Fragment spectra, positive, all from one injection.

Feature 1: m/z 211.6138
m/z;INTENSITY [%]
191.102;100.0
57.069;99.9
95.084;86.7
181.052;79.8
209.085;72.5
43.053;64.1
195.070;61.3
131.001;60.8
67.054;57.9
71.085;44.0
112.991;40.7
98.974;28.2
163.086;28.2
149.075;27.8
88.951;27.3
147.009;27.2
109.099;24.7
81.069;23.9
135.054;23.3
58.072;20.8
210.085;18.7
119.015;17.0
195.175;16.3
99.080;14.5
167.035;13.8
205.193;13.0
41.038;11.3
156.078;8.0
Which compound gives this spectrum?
Unknown. Retention 3.7 min.

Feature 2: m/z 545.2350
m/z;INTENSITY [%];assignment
209.115;100.0;C10H18NaO3+
445.184;33.3;
83.049;32.0;C5H7O+
291.123;13.9;C16H19O5+
545.236;12.4;C27H38NaO10+ (precursor)
55.054;4.9;C4H7+
187.132;4.4;C10H19O3+
99.080;3.5;
209.186;3.5;
Annotation?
[M+Na]+ of C27H38O10, probably Neohelmanthicin C, CC=C(C)C(=O)OC(c1cc(OC)c2c(c1)OCO2)C(C)OC(=O)C(C)(O)C(C)OC(=O)CCCCC. Confidence 0.73. Retention 3.7 min.
Ranked candidates for C27H38O10 [M+Na]+: Neohelmanthicin C, CC=C(C)C(=O)OC(c1cc(OC)c2c(c1)OCO2)C(C)OC(=O)C(C)(O)C(C)OC(=O)CCCCC 0.73; other 0.27

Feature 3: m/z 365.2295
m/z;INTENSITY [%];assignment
105.068;100.0;
57.069;96.6;C4H9+
161.097;95.8;C11H13O+
257.130;63.6;
81.067;32.0;
247.133;23.6;
311.947;21.2;
58.071;19.3;
311.144;17.2;
257.163;10.0;
161.155;7.1;
105.122;5.2;
161.177;3.7;
Best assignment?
C19H34NaO5+; most likely C19H34O5 as [M+Na]+. No structure assigned. This ion alone may not settle the call. Confidence 0.76. Retention 3.8 min.

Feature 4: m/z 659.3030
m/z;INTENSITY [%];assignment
189.089;100.0;
231.102;69.8;C14H15O3+
71.085;46.0;C5H11+
43.017;39.8;C2H3O+
83.048;37.6;C5H7O+
143.084;37.0;C11H11+
171.079;35.6;C12H11O+
213.089;34.4;
161.095;32.3;C11H13O+
185.094;31.4;
147.079;31.4;C10H11O+
57.068;29.9;
215.106;24.6;C14H15O2+
281.076;21.9;C15H14NaO4+
199.075;21.9;C13H11O2+
45.032;21.0;
237.088;20.6;C14H14NaO2+
99.080;20.0;C6H11O+
188.081;19.5;C10H13NaO2+•
309.148;19.3;C20H21O3+
241.083;16.6;
119.084;16.1;C9H11+
160.089;16.1;C11H12O+•
255.099;15.8;C14H16NaO3+
173.096;15.1;C12H13O+
211.072;14.7;C12H12NaO2+
355.150;14.6;C19H24NaO5+
125.058;14.6;C5H10NaO2+
Which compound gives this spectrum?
C33H48NaO12+; most likely C33H48O12 as [M+Na]+. No structure assigned. A better scan would help confirm this. Confidence 0.70. Retention 3.8 min.
Ranked candidates for C33H48O12 [M+Na]+: CC=C(C)C(=O)OC1C(C)=C2C(C1OC(=O)CCCCCC)C(C)(OC(C)=O)CC(OC(=O)CCC)C1(O)C2OC(=O)C1(C)O (in silico) 0.07; CC=C(C)C(=O)OC1C(C)=C2C(C1OC(=O)CCCCCCC)C(C)(OC(C)=O)CC(OC(=O)CC)C1(O)C2OC(=O)C1(C)O 0.05; CC=C(C)C(=O)OC1C(C)=C2C(C1OC(=O)CCCCC)C(C)(OC(C)=O)CC(OC(=O)CCC)C1(O)C2OC2OCOC21C 0.04; other 0.84

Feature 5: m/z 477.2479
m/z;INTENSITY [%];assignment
43.017;100.0;C2H3O+
189.090;93.7;C12H13O2+
143.086;84.8;C11H11+
57.069;80.5;C4H9+
161.095;76.8;C11H13O+
43.053;64.4;C3H7+
142.076;60.8;C11H10+•
171.079;57.4;C12H11O+
71.086;57.1;C5H11+
145.064;49.5;C10H9O+
127.056;43.4;
125.057;38.7;
143.033;36.5;C6H7O4+
165.088;34.2;
215.105;34.2;C14H15O2+
129.071;33.8;
107.048;33.7;C7H7O+
215.071;33.6;C13H11O3+
203.075;33.4;
157.099;33.4;
231.103;30.0;
187.074;27.5;C12H11O2+
147.080;27.1;C10H11O+
259.096;26.8;C15H15O4+
213.089;25.9;C14H13O2+
214.099;25.6;C14H14O2+•
160.086;25.5;
263.132;25.5;
Annotation?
Tentative composition C26H37O8+. Possibly formed in the source. Confidence 0.78. Retention 3.8 min.

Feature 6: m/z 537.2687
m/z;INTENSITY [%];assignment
189.090;100.0;C12H13O2+
161.095;91.5;C11H13O+
231.101;81.1;C14H15O3+
143.086;74.7;C11H11+
277.106;69.1;C15H17O5+
71.085;40.6;C5H11+
160.088;40.2;C11H12O+•
205.085;38.8;C12H13O3+
99.079;38.8;
217.086;32.9;C13H13O3+
199.075;31.8;C13H11O2+
43.054;30.0;C3H7+
215.105;29.2;C14H15O2+
187.076;29.1;C12H11O2+
259.096;25.9;C15H15O4+
169.064;24.8;C12H9O+
173.096;23.8;C12H13O+
251.089;22.7;C13H15O5+
187.112;20.9;C13H15O+
233.080;19.9;C13H13O4+
147.080;17.4;C10H11O+
43.017;17.2;C2H3O+
349.163;14.8;C19H25O6+
57.069;14.1;C4H9+
170.072;13.6;C12H10O+•
249.112;13.4;C14H17O4+
233.117;12.1;C14H17O3+
125.059;12.0;C7H9O2+
What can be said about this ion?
C28H41O10+; most likely C28H40O10 as [M+H]+. No structure assigned. Confidence 0.84. Retention 3.8 min.

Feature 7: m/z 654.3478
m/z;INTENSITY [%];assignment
277.107;100.0;C15H17O5+
231.101;65.9;C14H15O3+
143.085;60.7;C11H11+
161.094;47.0;
217.087;46.4;C13H13O3+
189.091;38.3;C12H13O2+
259.096;35.0;C15H15O4+
205.086;34.6;C12H13O3+
215.106;30.0;C14H15O2+
477.247;27.4;C26H37O8+
361.168;26.9;C13H29O11+
83.049;24.3;C5H7O+
99.080;15.8;C6H11O+
213.090;15.4;C14H13O2+
199.076;15.1;C13H11O2+
55.053;14.8;
169.064;14.8;C12H9O+
57.069;14.7;C4H9+
333.170;14.0;C19H25O5+
351.178;13.4;C19H27O6+
251.091;13.0;C13H15O5+
173.096;12.0;C12H13O+
349.166;11.9;
379.173;11.8;C20H27O7+
187.075;11.2;C12H11O2+
160.088;10.7;C11H12O+•
249.110;10.4;C14H17O4+
170.071;10.3;C12H10O+•
Identity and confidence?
[M+NH4]+ of C33H48O12; a weak lead is CC=C(C)C(=O)OC1C(C)=C2C(C1OC(=O)CCCCCCC)C(C)(OC(C)=O)CC(OC(=O)CC)C1(O)C2OC(=O)C1(C)O or something close to it. Confidence 0.51. Retention 3.8 min.
Ranked candidates for C33H48O12 [M+NH4]+: CC=C(C)C(=O)OC1C(C)=C2C(C1OC(=O)CCCCC)C(C)(OC(C)=O)CC(OC(=O)C(C)CC)C1(O)C2OC(=O)C1(C)O (in silico) 0.07; CC=C(C)C(=O)OC1C(C)=C2C(C1OC(=O)CCCCCCC)C(C)(OC(C)=O)CC(OC(=O)CC)C1(O)C2OC(=O)C1(C)O 0.06; other 0.87

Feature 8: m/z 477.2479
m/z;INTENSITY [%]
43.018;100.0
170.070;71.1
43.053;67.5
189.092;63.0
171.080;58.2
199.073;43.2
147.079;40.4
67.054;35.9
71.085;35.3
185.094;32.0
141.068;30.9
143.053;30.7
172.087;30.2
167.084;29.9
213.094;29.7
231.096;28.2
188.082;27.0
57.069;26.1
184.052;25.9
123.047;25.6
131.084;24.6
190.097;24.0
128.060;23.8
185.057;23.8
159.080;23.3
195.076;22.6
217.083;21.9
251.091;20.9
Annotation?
Tentative composition C26H37O8+. Possibly formed in the source. Retention 3.8 min.

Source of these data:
Species: Thapsia garganica
Preparation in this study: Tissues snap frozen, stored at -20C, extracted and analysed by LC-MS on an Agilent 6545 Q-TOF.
Project: Thapsia Chemical Defense
